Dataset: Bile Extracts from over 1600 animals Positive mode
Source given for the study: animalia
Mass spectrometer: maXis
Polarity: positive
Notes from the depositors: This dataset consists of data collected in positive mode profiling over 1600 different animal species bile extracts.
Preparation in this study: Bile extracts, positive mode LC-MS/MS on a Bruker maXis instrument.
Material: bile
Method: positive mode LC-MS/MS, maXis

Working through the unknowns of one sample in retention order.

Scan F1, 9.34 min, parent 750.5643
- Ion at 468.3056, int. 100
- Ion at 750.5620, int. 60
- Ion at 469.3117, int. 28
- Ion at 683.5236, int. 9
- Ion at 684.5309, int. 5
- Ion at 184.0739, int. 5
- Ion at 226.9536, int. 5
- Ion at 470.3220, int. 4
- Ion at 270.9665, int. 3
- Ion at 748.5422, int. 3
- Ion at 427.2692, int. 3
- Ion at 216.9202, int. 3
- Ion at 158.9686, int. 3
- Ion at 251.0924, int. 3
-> Formula candidates: C40H81NO9P+ 0.25.

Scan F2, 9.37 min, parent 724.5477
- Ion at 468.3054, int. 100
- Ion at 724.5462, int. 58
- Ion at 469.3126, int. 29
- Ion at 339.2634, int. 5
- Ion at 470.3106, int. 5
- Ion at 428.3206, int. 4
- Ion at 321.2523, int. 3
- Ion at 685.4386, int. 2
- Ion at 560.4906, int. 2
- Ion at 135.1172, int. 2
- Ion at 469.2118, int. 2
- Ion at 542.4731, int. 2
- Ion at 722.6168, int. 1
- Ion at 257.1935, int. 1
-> Likely formula C43H75NO6 ([M+Na]+, ion C43H75NNaO6+). A better scan would help confirm this. (p = 0.73).
Peak formulas, by exact mass: 339.2634 C22H36NaO+; 428.3206 C27H42NO3+; 468.3054 C27H43NNaO4+; 724.5462 C43H75NNaO6+ precursor
Candidates for C43H75NO6 [M+Na]+, with the chance of each: CCCCCCCCCCCCCCCC(=O)OC1CCC2(C)C(CCC3C2CC(O)C2(C)C(C(C)CCC(=O)NCCC(=O)O)CCC32)C1 (in silico) (12%); not listed (88%)

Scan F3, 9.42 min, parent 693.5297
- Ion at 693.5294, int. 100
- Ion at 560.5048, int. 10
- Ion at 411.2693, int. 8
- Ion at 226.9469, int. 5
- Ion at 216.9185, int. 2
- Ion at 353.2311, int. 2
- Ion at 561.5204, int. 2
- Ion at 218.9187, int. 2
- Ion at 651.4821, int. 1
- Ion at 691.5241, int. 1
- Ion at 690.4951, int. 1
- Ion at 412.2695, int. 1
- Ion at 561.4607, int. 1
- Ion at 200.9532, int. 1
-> Likely inorganic or metal-containing ion. A better scan would help confirm this. (p = 0.78)

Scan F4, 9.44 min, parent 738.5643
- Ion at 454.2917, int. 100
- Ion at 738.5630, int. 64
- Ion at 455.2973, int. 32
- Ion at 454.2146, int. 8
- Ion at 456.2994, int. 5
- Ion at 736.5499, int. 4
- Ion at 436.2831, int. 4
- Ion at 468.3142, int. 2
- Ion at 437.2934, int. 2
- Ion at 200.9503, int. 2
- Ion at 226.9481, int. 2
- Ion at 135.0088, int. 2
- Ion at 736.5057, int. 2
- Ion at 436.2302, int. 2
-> [M+Na]+ of C44H77NO6; a weak lead is CCCCCCCCCCCCCCCCCC(=O)OC1CCC2(C)C(CCC3C2CC(O)C2(C)C(C(C)CCC(=O)NCC(=O)O)CCC32)C1 or something close to it. Likely class: Steroids and steroid derivatives. (p = 0.51).
Peak formulas, by exact mass: 454.2917 C26H41NNaO4+; 738.5630 C44H77NNaO6+ precursor
Candidates for C44H77NO6 [M+Na]+, with the chance of each: CCCCCCCCCCCCCCCCCC(=O)OC1CCC2(C)C(CCC3C2CC(O)C2(C)C(C(C)CCC(=O)NCC(=O)O)CCC32)C1 (35%); CCCCCCCCCCCCCCCCCC(=O)OC1CCC2(C)C(C1)CC(O)C1C2CCC2(C)C(C(C)CCC(=O)NCC(=O)O)CCC12 (in silico) (6%); not listed (59%)

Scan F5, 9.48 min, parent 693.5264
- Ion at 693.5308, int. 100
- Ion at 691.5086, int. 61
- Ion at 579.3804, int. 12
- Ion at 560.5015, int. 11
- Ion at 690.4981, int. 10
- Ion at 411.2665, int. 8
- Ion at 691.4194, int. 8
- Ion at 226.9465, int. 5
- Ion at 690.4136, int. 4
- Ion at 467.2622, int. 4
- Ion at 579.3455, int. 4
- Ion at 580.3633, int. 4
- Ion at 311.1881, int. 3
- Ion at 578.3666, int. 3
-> Likely inorganic or metal-containing ion. A better scan would help confirm this. (p = 0.77)

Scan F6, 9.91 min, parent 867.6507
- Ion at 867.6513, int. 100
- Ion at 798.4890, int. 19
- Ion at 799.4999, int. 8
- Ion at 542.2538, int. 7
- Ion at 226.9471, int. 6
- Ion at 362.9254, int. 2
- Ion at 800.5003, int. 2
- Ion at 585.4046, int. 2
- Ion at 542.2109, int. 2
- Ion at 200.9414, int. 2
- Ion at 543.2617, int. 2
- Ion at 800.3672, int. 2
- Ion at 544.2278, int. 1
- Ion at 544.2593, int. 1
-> Tentative composition C49H92N2O8P+. A better scan would help confirm this.

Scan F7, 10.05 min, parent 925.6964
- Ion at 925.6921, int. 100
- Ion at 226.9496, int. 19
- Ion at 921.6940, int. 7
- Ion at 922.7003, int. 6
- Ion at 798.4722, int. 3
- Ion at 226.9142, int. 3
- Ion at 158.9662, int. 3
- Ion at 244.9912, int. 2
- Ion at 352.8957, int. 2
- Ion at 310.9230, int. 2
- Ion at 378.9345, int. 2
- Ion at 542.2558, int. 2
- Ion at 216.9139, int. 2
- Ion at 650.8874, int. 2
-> Tentative composition C52H98N2O9P+. A better scan would help confirm this.

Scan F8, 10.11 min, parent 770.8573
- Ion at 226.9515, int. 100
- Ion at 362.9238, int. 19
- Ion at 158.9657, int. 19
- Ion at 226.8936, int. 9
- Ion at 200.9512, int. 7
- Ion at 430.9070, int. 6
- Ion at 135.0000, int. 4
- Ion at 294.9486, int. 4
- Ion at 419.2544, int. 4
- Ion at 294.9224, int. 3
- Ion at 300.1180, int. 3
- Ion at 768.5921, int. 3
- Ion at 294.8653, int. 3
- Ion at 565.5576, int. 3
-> Reads as salt cluster ion (C11H7O18F6Na10+). (p = 0.90)
